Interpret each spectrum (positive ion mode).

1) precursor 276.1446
84.0448[23%] [C4H6NO+]  87.0333[20%]  97.0278[29%] [C5H5O2+]  114.0569[25%]  121.0755[21%]  122.0609[20%] [C7H8NO+]  130.0497[39%] [C5H8NO3+]  140.1052[20%]  145.0760[25%]  161.0673[25%]  180.0264[39%]  193.1341[29%]  211.1434[27%]  212.1279[66%] [C11H18NO3+ loss of CH2O2 + H2O]  222.0383[24%]  230.1390[100%] [C11H20NO4+ loss of CH2O2]  231.1405[21%]  258.1334[42%] [C12H20NO5+ loss of H2O]
Annotation: Tentative composition C12H22NO6+. Confidence 0.59. Elutes at 0.7 min.
Structure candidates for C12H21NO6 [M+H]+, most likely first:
  2-(4-carboxyhexylamino)pentanedioic acid, CCC(CCCNC(CCC(=O)O)C(=O)O)C(=O)O, p=0.15
  other, p=0.85

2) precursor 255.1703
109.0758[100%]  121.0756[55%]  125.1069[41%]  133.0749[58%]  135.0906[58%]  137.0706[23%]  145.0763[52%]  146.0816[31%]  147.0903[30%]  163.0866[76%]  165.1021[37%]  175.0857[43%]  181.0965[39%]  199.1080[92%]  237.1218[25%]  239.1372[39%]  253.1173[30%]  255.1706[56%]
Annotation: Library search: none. Tentative formulas, best first: C13H23N2O3+, score 0.43. Neutral losses: C4H8 to 199.1080. Fragments with one fitting formula: 146.0816 C6H12NO3+, 125.1069 C7H13N2+, 121.0756 C7H9N2+, 109.0758 C6H9N2+. Elutes at 0.7 min.

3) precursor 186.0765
84.0813[5%] [C5H10N+]  94.0646[6%] [C6H8N+ loss of C2H4O4]  95.0634[7%]  96.0796[7%] [C6H10N+ loss of C2H2O4]  107.0607[10%]  109.0890[5%]  112.0753[100%] [C6H10NO+ loss of C2H2O3]  113.0789[6%]  119.0598[7%]  121.0760[7%]  122.0958[7%]  124.1115[8%]  140.0703[33%] [C7H10NO2+ loss of CH2O2]  142.1223[22%]  168.1133[7%]
Annotation: Likely formula C8H11NO4 ([M+H]+, ion C8H12NO4+). Confidence 0.80. Elutes at 0.7 min.

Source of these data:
Organism or sample type: Solanum tuberosum
Acquired on: maXis Impact
Preparation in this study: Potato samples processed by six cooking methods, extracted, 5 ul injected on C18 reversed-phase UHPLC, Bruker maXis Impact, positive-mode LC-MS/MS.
Strain: All Red
Treatment: Chips
Method: C18 reversed-phase, positive polarity, maXis Impact
Flesh color: Red
Material: potato tuber
Project: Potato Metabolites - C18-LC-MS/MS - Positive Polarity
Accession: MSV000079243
